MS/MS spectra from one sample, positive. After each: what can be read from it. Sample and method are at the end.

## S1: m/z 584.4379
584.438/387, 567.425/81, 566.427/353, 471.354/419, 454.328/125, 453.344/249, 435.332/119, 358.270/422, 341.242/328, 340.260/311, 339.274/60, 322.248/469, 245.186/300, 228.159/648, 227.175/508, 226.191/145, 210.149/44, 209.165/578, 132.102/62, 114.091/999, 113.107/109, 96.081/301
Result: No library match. Formula: undetermined. Small ions: 113.107 C6H13N2+. Observed at 1.9 min.

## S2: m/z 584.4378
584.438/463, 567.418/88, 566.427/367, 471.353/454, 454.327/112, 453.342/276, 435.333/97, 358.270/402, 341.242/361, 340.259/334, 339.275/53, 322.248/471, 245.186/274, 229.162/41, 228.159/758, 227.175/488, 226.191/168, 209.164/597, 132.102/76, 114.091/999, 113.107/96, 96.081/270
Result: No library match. Formula: undetermined. Small ions: 113.107 C6H13N2+. Observed at 1.8 min.

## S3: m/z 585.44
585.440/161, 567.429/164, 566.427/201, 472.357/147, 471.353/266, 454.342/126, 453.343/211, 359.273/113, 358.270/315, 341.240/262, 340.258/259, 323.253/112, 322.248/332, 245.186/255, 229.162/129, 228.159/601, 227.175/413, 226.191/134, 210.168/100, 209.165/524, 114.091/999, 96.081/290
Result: Likely NCCCCCC(=O)NCCCCCC(=O)NCCCCCC(=O)NCCCCCC(=O)NCCCCCC(=O)O (C30H57N5O6, [M+H]+). The selected precursor is its M+1 isotope peak. Observed at 1.9 min.

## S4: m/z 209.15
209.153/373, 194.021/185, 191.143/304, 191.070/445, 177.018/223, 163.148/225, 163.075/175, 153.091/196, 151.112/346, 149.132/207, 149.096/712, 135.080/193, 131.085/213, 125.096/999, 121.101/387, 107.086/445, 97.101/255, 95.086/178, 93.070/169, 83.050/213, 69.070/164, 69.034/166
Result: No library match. Formula: undetermined. Small ions: 97.101 C7H13+, 69.070 C5H9+. Observed at 1.9 min.

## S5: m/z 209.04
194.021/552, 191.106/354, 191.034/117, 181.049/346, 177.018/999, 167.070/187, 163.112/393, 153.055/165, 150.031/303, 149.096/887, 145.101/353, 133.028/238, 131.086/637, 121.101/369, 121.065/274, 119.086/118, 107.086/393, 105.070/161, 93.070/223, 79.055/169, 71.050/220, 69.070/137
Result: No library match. Formula: undetermined. Small ions: 79.055 C6H7+. Observed at 1.8 min.

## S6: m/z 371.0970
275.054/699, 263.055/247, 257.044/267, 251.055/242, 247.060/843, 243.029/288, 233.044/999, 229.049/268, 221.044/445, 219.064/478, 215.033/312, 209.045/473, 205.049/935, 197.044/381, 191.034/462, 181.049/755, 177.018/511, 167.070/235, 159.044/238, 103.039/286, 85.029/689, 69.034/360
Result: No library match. Formula: undetermined. Small ions: 103.039 C4H7O3+. Observed at 1.9 min.

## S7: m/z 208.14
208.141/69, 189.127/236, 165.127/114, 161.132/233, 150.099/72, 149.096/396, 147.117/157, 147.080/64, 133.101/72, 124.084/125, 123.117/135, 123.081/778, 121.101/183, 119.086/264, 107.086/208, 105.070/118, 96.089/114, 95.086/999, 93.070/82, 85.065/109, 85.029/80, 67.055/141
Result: Ion formula C13H19O2+; adduct and structure open. The selected precursor is its M+1 isotope peak. Observed at 1.9 min.

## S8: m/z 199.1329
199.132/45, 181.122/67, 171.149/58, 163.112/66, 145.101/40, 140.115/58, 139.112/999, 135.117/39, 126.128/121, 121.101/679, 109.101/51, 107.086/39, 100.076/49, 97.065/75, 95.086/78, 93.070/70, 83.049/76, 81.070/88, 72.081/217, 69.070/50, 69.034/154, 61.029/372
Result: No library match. Formula: undetermined. Small ions: 126.128 C8H16N+, 81.070 C6H9+, 61.029 C2H5O2+. Observed at 1.8 min.

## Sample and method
Sample origin: Euphorbiaceae
Instrument: Q-Exactive Plus
Preparation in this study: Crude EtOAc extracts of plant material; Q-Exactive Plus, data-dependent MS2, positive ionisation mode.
Extract: ethyl acetate
Material: plant crude extract
Method: Q-Exactive Plus, ddMS2, positive mode
Setting: New Caledonia
Data set: New Caledonian Euphorbiaceae part1
